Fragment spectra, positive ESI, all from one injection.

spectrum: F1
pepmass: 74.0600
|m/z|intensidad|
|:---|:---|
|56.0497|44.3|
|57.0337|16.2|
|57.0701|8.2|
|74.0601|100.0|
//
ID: Tentative composition C3H8NO+. Confidence 0.89. Eluted at 15.7 min.
Structure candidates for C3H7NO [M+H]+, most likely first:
  2-aminoprop-2-en-1-ol, C=C(N)CO: 15%
  N-Methylacetamide, CNC(C)=O: 11%
  Propanamide, CCC(N)=O: 9%
  3-aminoprop-2-en-1-ol, NC=CCO: 8%
  Aminoacetone, CC(=O)CN: 7%
  none of these: 50%
Peaks:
  56.0497 C3H6N+
  57.0337 C3H5O+
  74.0601 C3H8NO+ (precursor)

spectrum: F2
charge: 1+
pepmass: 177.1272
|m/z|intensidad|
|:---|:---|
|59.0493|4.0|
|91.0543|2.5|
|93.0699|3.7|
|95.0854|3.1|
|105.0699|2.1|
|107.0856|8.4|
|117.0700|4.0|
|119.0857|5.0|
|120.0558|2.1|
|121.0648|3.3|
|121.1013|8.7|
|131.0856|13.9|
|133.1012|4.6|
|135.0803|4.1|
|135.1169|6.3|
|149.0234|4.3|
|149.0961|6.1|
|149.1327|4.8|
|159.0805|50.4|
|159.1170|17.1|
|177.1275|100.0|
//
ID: Composition C12H17O+; not identified further. Confidence 1.00. Eluted at 15.8 min.
Peaks:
  59.0493 C3H7O+
  91.0543 C7H7+
  93.0699 C7H9+
  95.0854 C7H11+
  105.0699 C8H9+
  107.0856 C8H11+
  117.0700 C9H9+
  119.0857 C9H11+
  121.0648 C8H9O+
  121.1013 C9H13+
  131.0856 C10H11+
  133.1012 C10H13+
  135.0803 C9H11O+
  135.1169 C10H15+
  149.0961 C10H13O+
  149.1327 C11H17+
  159.1170 C12H15+
  177.1275 C12H17O+ (precursor)

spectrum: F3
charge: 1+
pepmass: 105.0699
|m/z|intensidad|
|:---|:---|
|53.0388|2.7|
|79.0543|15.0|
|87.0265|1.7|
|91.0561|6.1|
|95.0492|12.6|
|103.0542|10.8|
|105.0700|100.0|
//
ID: Composition C8H9+; not identified further. Eluted at 15.8 min.

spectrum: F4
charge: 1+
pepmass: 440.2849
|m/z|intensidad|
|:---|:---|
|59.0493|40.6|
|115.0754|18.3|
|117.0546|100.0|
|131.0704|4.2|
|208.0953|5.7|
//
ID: Ion C20H42NO9+, likely [M+NH4]+ of C20H38O9; structure open. Confidence 0.85. Eluted at 15.9 min.
Peaks:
  59.0493 C3H7O+
  115.0754 C6H11O2+
  117.0546 C5H9O3+
  131.0704 C6H11O3+

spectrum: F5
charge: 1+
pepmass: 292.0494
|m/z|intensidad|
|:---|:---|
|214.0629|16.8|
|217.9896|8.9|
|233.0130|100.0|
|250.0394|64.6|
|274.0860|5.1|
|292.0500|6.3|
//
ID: Ion C12H16Cl2NO3+, likely [M+H]+ of C12H15Cl2NO3; structure open. Confidence 0.78. Eluted at 15.6 min.
Peaks:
  214.0629 C10H13ClNO2+
  233.0130 C10H11Cl2O2+
  250.0394 C10H14Cl2NO2+
  292.0500 C12H16Cl2NO3+ (precursor)

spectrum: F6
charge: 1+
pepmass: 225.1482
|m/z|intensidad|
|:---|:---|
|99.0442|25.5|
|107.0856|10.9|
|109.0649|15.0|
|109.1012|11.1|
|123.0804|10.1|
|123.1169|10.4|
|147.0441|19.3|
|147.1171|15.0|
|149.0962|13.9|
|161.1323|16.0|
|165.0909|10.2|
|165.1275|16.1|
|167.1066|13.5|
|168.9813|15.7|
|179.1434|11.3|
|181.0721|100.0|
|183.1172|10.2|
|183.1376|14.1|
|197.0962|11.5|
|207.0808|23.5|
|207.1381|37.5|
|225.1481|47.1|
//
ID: Ion C13H21O3+, likely [M+H]+ of C13H20O3; structure open. Confidence 0.76. Eluted at 15.6 min.
Peaks:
  99.0442 C5H7O2+
  107.0856 C8H11+
  109.0649 C7H9O+
  109.1012 C8H13+
  123.0804 C8H11O+
  123.1169 C9H15+
  147.1171 C11H15+
  149.0962 C10H13O+
  161.1323 C12H17+
  165.0909 C10H13O2+
  165.1275 C11H17O+
  167.1066 C10H15O2+
  179.1434 C12H19O+
  183.1376 C11H19O2+
  207.1381 C13H19O2+
  225.1481 C13H21O3+ (precursor)

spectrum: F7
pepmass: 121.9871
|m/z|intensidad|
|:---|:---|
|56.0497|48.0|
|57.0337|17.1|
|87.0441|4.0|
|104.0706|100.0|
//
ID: Not annotated. Eluted at 15.6 min.

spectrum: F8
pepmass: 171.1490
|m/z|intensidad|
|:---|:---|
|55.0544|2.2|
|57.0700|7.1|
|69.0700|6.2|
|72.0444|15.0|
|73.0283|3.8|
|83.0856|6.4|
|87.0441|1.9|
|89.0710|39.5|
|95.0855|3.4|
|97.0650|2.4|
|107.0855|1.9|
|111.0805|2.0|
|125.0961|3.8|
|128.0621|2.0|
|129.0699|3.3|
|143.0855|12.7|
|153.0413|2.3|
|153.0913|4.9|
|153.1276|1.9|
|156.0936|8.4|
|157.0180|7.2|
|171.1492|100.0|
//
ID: Tentatively 3-Cyclohexyl-1,1-dimethylurea, CN(C)C(=O)NC1CCCCC1 or a related isomer (C9H18N2O, [M+H]+). Confidence 0.52. Eluted at 15.9 min.
Structure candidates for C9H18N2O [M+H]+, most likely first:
  3-Cyclohexyl-1,1-dimethylurea, CN(C)C(=O)NC1CCCCC1: 32%
  none of these: 68%
Peaks:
  55.0544 C4H7+
  57.0700 C4H9+
  69.0700 C5H9+
  72.0444 C3H6NO+
  83.0856 C6H11+
  89.0710 C3H9N2O+
  95.0855 C7H11+
  97.0650 C6H9O+
  107.0855 C8H11+
  111.0805 C7H11O+
  125.0961 C8H13O+
  171.1492 C9H19N2O+ (precursor)

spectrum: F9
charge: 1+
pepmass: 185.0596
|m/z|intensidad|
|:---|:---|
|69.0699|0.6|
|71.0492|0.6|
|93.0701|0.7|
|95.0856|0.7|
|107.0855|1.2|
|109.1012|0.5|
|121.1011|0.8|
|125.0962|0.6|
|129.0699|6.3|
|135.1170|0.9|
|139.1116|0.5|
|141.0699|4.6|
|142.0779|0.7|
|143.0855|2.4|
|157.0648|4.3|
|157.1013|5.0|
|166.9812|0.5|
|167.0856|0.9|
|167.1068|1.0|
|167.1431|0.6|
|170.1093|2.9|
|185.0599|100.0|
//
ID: Composition C12H9O2+; not identified further. Eluted at 15.8 min.

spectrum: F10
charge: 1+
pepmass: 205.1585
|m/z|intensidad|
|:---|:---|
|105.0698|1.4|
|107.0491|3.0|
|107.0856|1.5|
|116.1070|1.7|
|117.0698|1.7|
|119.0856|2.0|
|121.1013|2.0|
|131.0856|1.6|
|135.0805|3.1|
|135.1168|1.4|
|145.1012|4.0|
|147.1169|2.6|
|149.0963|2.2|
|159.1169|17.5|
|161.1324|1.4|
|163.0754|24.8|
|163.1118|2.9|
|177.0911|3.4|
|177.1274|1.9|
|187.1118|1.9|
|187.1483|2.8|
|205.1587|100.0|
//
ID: Composition C14H21O+; not identified further. Confidence 1.00. Eluted at 15.8 min.
Peaks:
  105.0698 C8H9+
  107.0491 C7H7O+
  107.0856 C8H11+
  117.0698 C9H9+
  119.0856 C9H11+
  121.1013 C9H13+
  131.0856 C10H11+
  135.0805 C9H11O+
  135.1168 C10H15+
  145.1012 C11H13+
  147.1169 C11H15+
  149.0963 C10H13O+
  159.1169 C12H15+
  161.1324 C12H17+
  163.1118 C11H15O+
  177.1274 C12H17O+
  187.1483 C14H19+
  205.1587 C14H21O+ (precursor)

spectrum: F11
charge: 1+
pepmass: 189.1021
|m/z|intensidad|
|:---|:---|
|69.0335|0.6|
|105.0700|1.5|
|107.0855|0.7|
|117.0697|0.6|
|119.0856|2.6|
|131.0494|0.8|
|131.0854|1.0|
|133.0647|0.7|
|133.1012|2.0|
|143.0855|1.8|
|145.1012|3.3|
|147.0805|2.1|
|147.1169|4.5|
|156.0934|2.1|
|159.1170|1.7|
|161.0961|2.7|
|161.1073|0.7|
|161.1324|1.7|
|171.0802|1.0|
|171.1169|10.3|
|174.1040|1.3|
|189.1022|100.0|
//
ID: Tentative composition C11H13N2O+. Eluted at 15.9 min.

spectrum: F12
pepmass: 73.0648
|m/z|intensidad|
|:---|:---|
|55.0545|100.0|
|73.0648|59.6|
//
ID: Ion C4H9O+, likely [M+H]+ of C4H8O; structure open. Likely class: Organooxygen compounds. Confidence 0.95. Eluted at 15.7 min.
Structure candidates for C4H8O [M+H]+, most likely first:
  Butanone, CCC(C)=O: 47%
  2-methylpropanal, CC(C)C=O: 11%
  none of these: 42%
Peaks:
  55.0545 C4H7+
  73.0648 C4H9O+ (precursor)

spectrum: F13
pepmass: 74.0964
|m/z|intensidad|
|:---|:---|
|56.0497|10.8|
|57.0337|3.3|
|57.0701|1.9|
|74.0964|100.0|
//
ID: Tentative composition C4H12N+. May be an in-source fragment. Eluted at 15.7 min.

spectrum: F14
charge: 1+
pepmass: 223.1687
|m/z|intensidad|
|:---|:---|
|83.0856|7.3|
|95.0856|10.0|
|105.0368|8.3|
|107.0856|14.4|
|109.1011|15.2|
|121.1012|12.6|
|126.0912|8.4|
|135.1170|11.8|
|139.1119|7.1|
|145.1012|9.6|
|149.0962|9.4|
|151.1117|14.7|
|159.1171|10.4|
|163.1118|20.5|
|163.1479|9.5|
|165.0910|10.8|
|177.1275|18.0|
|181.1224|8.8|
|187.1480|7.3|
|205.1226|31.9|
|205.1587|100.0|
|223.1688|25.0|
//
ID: Ion C14H23O2+, likely [M+H]+ of C14H22O2; structure open. Confidence 0.83. Eluted at 15.7 min.
Peaks:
  83.0856 C6H11+
  95.0856 C7H11+
  107.0856 C8H11+
  109.1011 C8H13+
  121.1012 C9H13+
  135.1170 C10H15+
  139.1119 C9H15O+
  145.1012 C11H13+
  149.0962 C10H13O+
  151.1117 C10H15O+
  159.1171 C12H15+
  163.1118 C11H15O+
  163.1479 C12H19+
  165.0910 C10H13O2+
  177.1275 C12H17O+
  181.1224 C11H17O2+
  187.1480 C14H19+
  205.1587 C14H21O+
  223.1688 C14H23O2+ (precursor)

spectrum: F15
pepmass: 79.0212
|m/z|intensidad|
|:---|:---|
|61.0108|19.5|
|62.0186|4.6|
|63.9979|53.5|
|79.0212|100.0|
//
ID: [M+H]+ of C2H6OS: Dimethyl sulfoxide, C[S+](C)[O-]. Confidence 0.90. Eluted at 15.7 min.
Structure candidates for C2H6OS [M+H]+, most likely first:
  Dimethyl sulfoxide, C[S+](C)[O-]: 90%
  none of these: 10%
Peaks:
  61.0108 C2H5S+
  79.0212 C2H7OS+ (precursor)

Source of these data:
Instrument: Q Exactive HF
Study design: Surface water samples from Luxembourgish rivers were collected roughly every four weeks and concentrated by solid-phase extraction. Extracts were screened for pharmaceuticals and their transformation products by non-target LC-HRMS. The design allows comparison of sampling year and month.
Sample: setting: river, Luxembourg monitoring; material: river surface water; method: LC-HRMS Q Exactive HF, positive mode; extract: solid-phase extraction (HLB disk), acetonitrile/water 10:90
Dataset: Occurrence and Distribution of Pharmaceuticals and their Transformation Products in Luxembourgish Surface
